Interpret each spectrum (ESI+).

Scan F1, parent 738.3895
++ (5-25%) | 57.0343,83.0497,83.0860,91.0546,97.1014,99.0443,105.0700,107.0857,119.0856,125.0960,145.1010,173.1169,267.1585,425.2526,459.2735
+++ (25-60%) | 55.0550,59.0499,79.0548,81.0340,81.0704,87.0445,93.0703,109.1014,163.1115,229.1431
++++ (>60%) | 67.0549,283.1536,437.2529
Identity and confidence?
Candidate ion formulas, none certain: C34H60NO16+ (score 0.50, explains 86%). Fragments with one fitting formula: 145.1010 C11H13+, 125.0960 C8H13O+, 119.0856 C9H11+, 109.1014 C8H13+, 107.0857 C8H11+, 105.0700 C8H9+, 99.0443 C5H7O2+, 97.1014 C7H13+, 93.0703 C7H9+, 91.0546 C7H7+, 87.0445 C4H7O2+, 83.0860 C6H11+, 83.0497 C5H7O+, 81.0704 C6H9+, 81.0340 C5H5O+, 79.0548 C6H7+, 67.0549 C5H7+. Often a marker: 91.0546 (benzyl or tropylium); isomers are possible. CE 27.5.

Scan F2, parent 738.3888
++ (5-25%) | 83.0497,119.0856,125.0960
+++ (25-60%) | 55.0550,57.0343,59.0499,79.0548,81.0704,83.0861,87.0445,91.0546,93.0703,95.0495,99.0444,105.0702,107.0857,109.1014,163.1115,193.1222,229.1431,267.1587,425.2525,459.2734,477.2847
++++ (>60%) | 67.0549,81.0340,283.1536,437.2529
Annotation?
Fragments with one fitting formula: 125.0960 C8H13O+, 119.0856 C9H11+, 109.1014 C8H13+, 107.0857 C8H11+, 105.0702 C8H9+, 99.0444 C5H7O2+, 95.0495 C6H7O+, 93.0703 C7H9+, 91.0546 C7H7+, 87.0445 C4H7O2+, 83.0861 C6H11+, 83.0497 C5H7O+, 81.0704 C6H9+, 81.0340 C5H5O+, 79.0548 C6H7+, 67.0549 C5H7+. Often a marker: 91.0546 (benzyl or tropylium); isomers are possible. CE 27.5.

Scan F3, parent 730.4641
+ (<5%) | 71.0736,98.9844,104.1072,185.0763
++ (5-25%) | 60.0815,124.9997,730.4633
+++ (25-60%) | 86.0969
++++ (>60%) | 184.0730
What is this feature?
Probably PC 30:4;O2, C38H69NO10P, as [M]+. Estimated probability 0.86. CE 27.5.
Annotated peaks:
- m/z 60.0815 C3H10N+
- m/z 86.0969 C5H12N+
- m/z 124.9997 C2H6O4P+
- m/z 184.0730 C5H15NO4P+
- m/z 730.4633 precursor

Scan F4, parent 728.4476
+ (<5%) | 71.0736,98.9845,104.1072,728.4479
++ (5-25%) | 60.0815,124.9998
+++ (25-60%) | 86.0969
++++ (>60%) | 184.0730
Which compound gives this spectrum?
Tentatively the lipid PS 32:4 (C38H66NO10P, [M+H]+). Estimated probability 0.67. CE 27.5.
Annotated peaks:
- m/z 60.0815 C3H10N+
- m/z 86.0969 C5H12N+
- m/z 124.9998 C2H6O4P+
- m/z 184.0730 C5H15NO4P+
- m/z 728.4479 precursor

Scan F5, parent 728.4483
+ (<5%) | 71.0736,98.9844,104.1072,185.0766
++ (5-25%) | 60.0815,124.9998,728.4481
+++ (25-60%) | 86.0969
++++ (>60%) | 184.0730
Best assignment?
Tentatively the lipid PS 32:4 (C38H66NO10P, [M+H]+). Estimated probability 0.67. CE 27.5.
Annotated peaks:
- m/z 60.0815 C3H10N+
- m/z 86.0969 C5H12N+
- m/z 124.9998 C2H6O4P+
- m/z 184.0730 C5H15NO4P+
- m/z 728.4481 precursor

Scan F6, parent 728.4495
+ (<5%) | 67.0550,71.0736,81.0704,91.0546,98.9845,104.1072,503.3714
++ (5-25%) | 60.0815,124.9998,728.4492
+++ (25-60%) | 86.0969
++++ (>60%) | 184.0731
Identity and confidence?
Tentatively the lipid PS 32:4 (C38H66NO10P, [M+H]+). Estimated probability 0.67. CE 27.5.
Annotated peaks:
- m/z 60.0815 C3H10N+
- m/z 86.0969 C5H12N+
- m/z 124.9998 C2H6O4P+
- m/z 184.0731 C5H15NO4P+
- m/z 728.4492 precursor

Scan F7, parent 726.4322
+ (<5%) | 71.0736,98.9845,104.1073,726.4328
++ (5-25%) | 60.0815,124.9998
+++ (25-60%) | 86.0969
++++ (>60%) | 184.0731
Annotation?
Candidate ion formulas, none certain: C38H65NO10P+ (score 0.44, explains 91%); C43H61NNaO7+ (score 0.09, explains 91%). Fragments with one fitting formula: 86.0969 C5H12N+. CE 27.5.

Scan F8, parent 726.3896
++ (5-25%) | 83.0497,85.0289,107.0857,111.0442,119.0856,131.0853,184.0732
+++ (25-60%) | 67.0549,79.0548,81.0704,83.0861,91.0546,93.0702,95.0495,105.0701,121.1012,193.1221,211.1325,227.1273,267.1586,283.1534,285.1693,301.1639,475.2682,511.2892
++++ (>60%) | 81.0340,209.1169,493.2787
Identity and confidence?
Fragments with one fitting formula: 131.0853 C10H11+, 121.1012 C9H13+, 119.0856 C9H11+, 111.0442 C6H7O2+, 107.0857 C8H11+, 105.0701 C8H9+, 95.0495 C6H7O+, 93.0702 C7H9+, 91.0546 C7H7+, 85.0289 C4H5O2+, 83.0861 C6H11+, 83.0497 C5H7O+, 81.0704 C6H9+, 81.0340 C5H5O+, 79.0548 C6H7+, 67.0549 C5H7+. Often a marker: 91.0546 (benzyl or tropylium); isomers are possible. CE 27.5.

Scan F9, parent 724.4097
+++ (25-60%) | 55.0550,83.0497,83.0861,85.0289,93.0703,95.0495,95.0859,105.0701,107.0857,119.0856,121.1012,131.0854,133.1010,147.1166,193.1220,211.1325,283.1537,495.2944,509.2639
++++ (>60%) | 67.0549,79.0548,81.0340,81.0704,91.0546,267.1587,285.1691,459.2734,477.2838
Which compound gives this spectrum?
Fragments with one fitting formula: 147.1166 C11H15+, 133.1010 C10H13+, 131.0854 C10H11+, 121.1012 C9H13+, 119.0856 C9H11+, 107.0857 C8H11+, 105.0701 C8H9+, 95.0859 C7H11+, 95.0495 C6H7O+, 93.0703 C7H9+, 91.0546 C7H7+, 85.0289 C4H5O2+, 83.0861 C6H11+, 83.0497 C5H7O+, 81.0704 C6H9+, 81.0340 C5H5O+, 79.0548 C6H7+, 67.0549 C5H7+. Often a marker: 91.0546 (benzyl or tropylium); isomers are possible. CE 27.5.

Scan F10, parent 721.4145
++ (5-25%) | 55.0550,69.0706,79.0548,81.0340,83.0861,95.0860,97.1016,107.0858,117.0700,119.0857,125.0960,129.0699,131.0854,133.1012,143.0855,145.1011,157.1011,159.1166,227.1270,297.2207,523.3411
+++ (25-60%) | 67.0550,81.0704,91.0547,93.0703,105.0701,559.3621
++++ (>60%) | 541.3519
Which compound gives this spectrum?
Ion formula probably C39H61O12+. Estimated probability 0.86. CE 27.5.
Annotated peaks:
- m/z 55.0550 C4H7+
- m/z 67.0550 C5H7+
- m/z 69.0706 C5H9+
- m/z 79.0548 C6H7+
- m/z 81.0340 C5H5O+
- m/z 81.0704 C6H9+
- m/z 83.0861 C6H11+
- m/z 91.0547 C7H7+
- m/z 93.0703 C7H9+
- m/z 95.0860 C7H11+
- m/z 97.1016 C7H13+
- m/z 105.0701 C8H9+
- m/z 107.0858 C8H11+
- m/z 117.0700 C9H9+
- m/z 119.0857 C9H11+
- m/z 125.0960 C8H13O+
- m/z 129.0699 C10H9+
- m/z 131.0854 C10H11+
- m/z 133.1012 C10H13+
- m/z 143.0855 C11H11+
- m/z 145.1011 C11H13+
- m/z 157.1011 C12H13+
- m/z 159.1166 C12H15+
- m/z 297.2207 C21H29O+
- m/z 523.3411 C33H47O5+ (C6H14O7 lost)
- m/z 541.3519 C33H49O6+ (C6H12O6 lost)
- m/z 559.3621 C33H51O7+ (C6H10O5 lost)

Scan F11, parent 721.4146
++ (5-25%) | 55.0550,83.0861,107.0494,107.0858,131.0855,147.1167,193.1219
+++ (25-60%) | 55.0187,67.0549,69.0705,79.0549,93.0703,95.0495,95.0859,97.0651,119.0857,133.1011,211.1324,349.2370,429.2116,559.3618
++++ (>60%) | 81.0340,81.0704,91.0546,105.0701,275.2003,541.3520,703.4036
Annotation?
Ion C39H61O12+, likely [M+H]+ of C39H60O12; structure open. Estimated probability 0.75. CE 27.5.
Annotated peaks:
- m/z 55.0187 C3H3O+
- m/z 55.0550 C4H7+
- m/z 67.0549 C5H7+
- m/z 69.0705 C5H9+
- m/z 79.0549 C6H7+
- m/z 81.0340 C5H5O+
- m/z 81.0704 C6H9+
- m/z 83.0861 C6H11+
- m/z 91.0546 C7H7+
- m/z 93.0703 C7H9+
- m/z 95.0495 C6H7O+
- m/z 95.0859 C7H11+
- m/z 97.0651 C6H9O+
- m/z 105.0701 C8H9+
- m/z 107.0494 C7H7O+
- m/z 107.0858 C8H11+
- m/z 119.0857 C9H11+
- m/z 131.0855 C10H11+
- m/z 133.1011 C10H13+
- m/z 147.1167 C11H15+
- m/z 193.1219 C12H17O2+
- m/z 211.1324 C12H19O3+
- m/z 275.2003 C18H27O2+
- m/z 349.2370 C21H33O4+
- m/z 429.2116 C21H33O9+
- m/z 541.3520 C33H49O6+ (C6H12O6 lost)
- m/z 559.3618 C33H51O7+ (C6H10O5 lost)
- m/z 703.4036 C39H59O11+ (H2O lost)

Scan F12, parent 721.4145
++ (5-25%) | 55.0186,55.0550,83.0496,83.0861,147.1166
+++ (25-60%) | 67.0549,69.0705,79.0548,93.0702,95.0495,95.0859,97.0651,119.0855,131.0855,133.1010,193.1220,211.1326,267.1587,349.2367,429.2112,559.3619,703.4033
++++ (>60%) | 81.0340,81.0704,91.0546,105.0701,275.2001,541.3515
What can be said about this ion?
Ion C39H61O12+, likely [M+H]+ of C39H60O12; structure open. Estimated probability 0.75. CE 27.5.
Annotated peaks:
- m/z 55.0186 C3H3O+
- m/z 55.0550 C4H7+
- m/z 67.0549 C5H7+
- m/z 69.0705 C5H9+
- m/z 79.0548 C6H7+
- m/z 81.0340 C5H5O+
- m/z 81.0704 C6H9+
- m/z 83.0496 C5H7O+
- m/z 83.0861 C6H11+
- m/z 91.0546 C7H7+
- m/z 93.0702 C7H9+
- m/z 95.0495 C6H7O+
- m/z 95.0859 C7H11+
- m/z 97.0651 C6H9O+
- m/z 105.0701 C8H9+
- m/z 119.0855 C9H11+
- m/z 131.0855 C10H11+
- m/z 133.1010 C10H13+
- m/z 147.1166 C11H15+
- m/z 193.1220 C12H17O2+
- m/z 211.1326 C12H19O3+
- m/z 267.1587 C15H23O4+
- m/z 275.2001 C18H27O2+
- m/z 349.2367 C21H33O4+
- m/z 429.2112 C21H33O9+
- m/z 541.3515 C33H49O6+ (C6H12O6 lost)
- m/z 559.3619 C33H51O7+ (C6H10O5 lost)
- m/z 703.4033 C39H59O11+ (H2O lost)

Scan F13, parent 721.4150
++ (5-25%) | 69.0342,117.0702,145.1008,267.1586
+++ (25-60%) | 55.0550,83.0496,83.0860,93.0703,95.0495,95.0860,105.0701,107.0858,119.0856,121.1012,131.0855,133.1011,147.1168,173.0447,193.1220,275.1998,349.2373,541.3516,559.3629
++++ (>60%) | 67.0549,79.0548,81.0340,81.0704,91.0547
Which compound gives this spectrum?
Ion C39H61O12+, likely [M+H]+ of C39H60O12; structure open. Estimated probability 0.75. CE 27.5.
Annotated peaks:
- m/z 55.0550 C4H7+
- m/z 67.0549 C5H7+
- m/z 69.0342 C4H5O+
- m/z 79.0548 C6H7+
- m/z 81.0340 C5H5O+
- m/z 81.0704 C6H9+
- m/z 83.0496 C5H7O+
- m/z 83.0860 C6H11+
- m/z 91.0547 C7H7+
- m/z 93.0703 C7H9+
- m/z 95.0495 C6H7O+
- m/z 95.0860 C7H11+
- m/z 105.0701 C8H9+
- m/z 107.0858 C8H11+
- m/z 117.0702 C9H9+
- m/z 119.0856 C9H11+
- m/z 121.1012 C9H13+
- m/z 131.0855 C10H11+
- m/z 133.1011 C10H13+
- m/z 145.1008 C11H13+
- m/z 147.1168 C11H15+
- m/z 173.0447 C7H9O5+
- m/z 193.1220 C12H17O2+
- m/z 267.1586 C15H23O4+
- m/z 275.1998 C18H27O2+
- m/z 349.2373 C21H33O4+
- m/z 541.3516 C33H49O6+ (C6H12O6 lost)
- m/z 559.3629 C33H51O7+ (C6H10O5 lost)

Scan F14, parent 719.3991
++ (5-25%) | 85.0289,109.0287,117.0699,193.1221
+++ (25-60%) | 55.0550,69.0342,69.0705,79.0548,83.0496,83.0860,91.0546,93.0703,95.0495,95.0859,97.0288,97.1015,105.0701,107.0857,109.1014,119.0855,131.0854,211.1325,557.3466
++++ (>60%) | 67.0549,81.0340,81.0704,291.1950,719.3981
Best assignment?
Candidate ion formulas, none certain: C39H59O12+ (score 0.77, explains 95%). Top candidate: [M+H]+ of C39H58O12. If C39H59O12+: assigned ions: 557.3466 C33H49O7+, 291.1950 C18H27O3+, 211.1325 C12H19O3+, 193.1221 C12H17O2+, 131.0854 C10H11+, 119.0855 C9H11+, 117.0699 C9H9+, 109.1014 C8H13+, 109.0287 C6H5O2+, 107.0857 C8H11+, 105.0701 C8H9+, 97.1015 C7H13+, 97.0288 C5H5O2+, 95.0859 C7H11+, 95.0495 C6H7O+, 93.0703 C7H9+, 91.0546 C7H7+, 85.0289 C4H5O2+, 83.0860 C6H11+, 83.0496 C5H7O+, 81.0704 C6H9+, 81.0340 C5H5O+, 79.0548 C6H7+, 69.0705 C5H9+, 69.0342 C4H5O+, 67.0549 C5H7+, 55.0550 C4H7+. Neutral losses: C6H10O5 to 557.3466. CE 27.5.

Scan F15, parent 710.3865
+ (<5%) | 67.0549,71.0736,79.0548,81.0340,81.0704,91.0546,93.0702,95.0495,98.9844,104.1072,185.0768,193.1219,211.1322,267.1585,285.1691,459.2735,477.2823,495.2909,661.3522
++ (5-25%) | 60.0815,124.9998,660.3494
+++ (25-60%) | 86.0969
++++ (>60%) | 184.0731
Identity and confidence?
Candidate ion formulas, none certain: C33H61NO13P+ (score 0.56, explains 90%); C38H57NNaO10+ (score 0.23, explains 90%). If C33H61NO13P+: main product ions: 660.3494 C32H55NO11P+, 184.0731 C5H15NO4P+, 124.9998 C2H6O4P+, 86.0969 C5H12N+, 60.0815 C3H10N+. CE 27.5.

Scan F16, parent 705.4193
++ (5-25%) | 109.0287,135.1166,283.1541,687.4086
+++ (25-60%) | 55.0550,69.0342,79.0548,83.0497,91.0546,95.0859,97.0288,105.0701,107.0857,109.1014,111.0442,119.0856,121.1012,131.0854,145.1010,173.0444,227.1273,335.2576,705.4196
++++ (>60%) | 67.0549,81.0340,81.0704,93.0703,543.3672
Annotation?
Candidate ion formulas, none certain: C39H61O11+ (score 0.79, explains 96%). Top candidate: [M+H]+ of C39H60O11. If C39H61O11+: peaks explained: 687.4086 C39H59O10+, 543.3672 C33H51O6+, 335.2576 C21H35O3+, 283.1541 C15H23O5+, 227.1273 C12H19O4+, 173.0444 C7H9O5+, 145.1010 C11H13+, 135.1166 C10H15+, 131.0854 C10H11+, 121.1012 C9H13+, 119.0856 C9H11+, 111.0442 C6H7O2+, 109.1014 C8H13+, 109.0287 C6H5O2+, 107.0857 C8H11+, 105.0701 C8H9+, 97.0288 C5H5O2+, 95.0859 C7H11+, 93.0703 C7H9+, 91.0546 C7H7+, 83.0497 C5H7O+, 81.0704 C6H9+, 81.0340 C5H5O+, 79.0548 C6H7+, 69.0342 C4H5O+, 67.0549 C5H7+, 55.0550 C4H7+. Neutral losses: H2O to 687.4086, C6H10O5 to 543.3672. CE 27.5.

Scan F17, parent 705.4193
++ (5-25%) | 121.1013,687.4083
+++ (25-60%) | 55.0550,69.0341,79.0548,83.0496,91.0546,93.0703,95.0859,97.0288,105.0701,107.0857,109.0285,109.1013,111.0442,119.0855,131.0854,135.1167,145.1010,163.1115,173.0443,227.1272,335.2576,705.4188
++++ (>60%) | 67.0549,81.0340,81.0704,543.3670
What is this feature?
Candidate ion formulas, none certain: C39H61O11+ (score 0.79, explains 96%). Top candidate: [M+H]+ of C39H60O11. If C39H61O11+: assigned ions: 687.4083 C39H59O10+, 543.3670 C33H51O6+, 335.2576 C21H35O3+, 227.1272 C12H19O4+, 173.0443 C7H9O5+, 163.1115 C11H15O+, 145.1010 C11H13+, 135.1167 C10H15+, 131.0854 C10H11+, 121.1013 C9H13+, 119.0855 C9H11+, 111.0442 C6H7O2+, 109.1013 C8H13+, 109.0285 C6H5O2+, 107.0857 C8H11+, 105.0701 C8H9+, 97.0288 C5H5O2+, 95.0859 C7H11+, 93.0703 C7H9+, 91.0546 C7H7+, 83.0496 C5H7O+, 81.0704 C6H9+, 81.0340 C5H5O+, 79.0548 C6H7+, 69.0341 C4H5O+, 67.0549 C5H7+, 55.0550 C4H7+. Neutral losses: C6H10O5 to 543.3670. CE 27.5.

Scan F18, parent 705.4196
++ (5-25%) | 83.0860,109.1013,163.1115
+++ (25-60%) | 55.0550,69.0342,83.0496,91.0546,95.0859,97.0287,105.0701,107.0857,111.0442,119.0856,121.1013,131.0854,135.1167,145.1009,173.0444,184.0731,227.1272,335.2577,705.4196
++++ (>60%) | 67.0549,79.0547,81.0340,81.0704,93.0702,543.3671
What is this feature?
Candidate ion formulas, none certain: C39H61O11+ (score 0.80, explains 96%). Top candidate: [M+H]+ of C39H60O11. If C39H61O11+: fragment formulas: 543.3671 C33H51O6+, 335.2577 C21H35O3+, 227.1272 C12H19O4+, 173.0444 C7H9O5+, 163.1115 C11H15O+, 145.1009 C11H13+, 135.1167 C10H15+, 131.0854 C10H11+, 121.1013 C9H13+, 119.0856 C9H11+, 111.0442 C6H7O2+, 109.1013 C8H13+, 107.0857 C8H11+, 105.0701 C8H9+, 97.0287 C5H5O2+, 95.0859 C7H11+, 93.0702 C7H9+, 91.0546 C7H7+, 83.0860 C6H11+, 83.0496 C5H7O+, 81.0704 C6H9+, 81.0340 C5H5O+, 79.0547 C6H7+, 69.0342 C4H5O+, 67.0549 C5H7+, 55.0550 C4H7+. Neutral losses: C6H10O5 to 543.3671. CE 27.5.

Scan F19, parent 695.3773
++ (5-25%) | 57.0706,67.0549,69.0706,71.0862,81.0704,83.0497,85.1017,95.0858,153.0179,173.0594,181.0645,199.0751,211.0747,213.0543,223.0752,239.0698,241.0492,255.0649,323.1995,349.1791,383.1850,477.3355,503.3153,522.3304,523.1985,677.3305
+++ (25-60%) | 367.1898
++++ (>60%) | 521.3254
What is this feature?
Candidate ion formulas, none certain: C40H55O10+ (score 0.55, explains 86%). Top candidate: [M+H]+ of C40H54O10. If C40H55O10+: peaks explained: 523.1985 C29H31O9+, 521.3254 C33H45O5+, 503.3153 C33H43O4+, 477.3355 C32H45O3+, 383.1850 C23H27O5+, 367.1898 C23H27O4+, 349.1791 C23H25O3+, 255.0649 C15H11O4+, 241.0492 C14H9O4+, 239.0698 C15H11O3+, 223.0752 C15H11O2+, 213.0543 C13H9O3+, 211.0747 C14H11O2+, 199.0751 C13H11O2+, 181.0645 C13H9O+, 173.0594 C11H9O2+, 153.0179 C7H5O4+, 95.0858 C7H11+, 85.1017 C6H13+, 83.0497 C5H7O+, 81.0704 C6H9+, 71.0862 C5H11+, 69.0706 C5H9+, 67.0549 C5H7+, 57.0706 C4H9+. CE 27.5.

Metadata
Organism listed for the study: Houttuynia cordata
Mass spectrometer: Q Exactive
Project: Reference metabolome of Houttuynia cordata, several tissues, redundant spectra removed
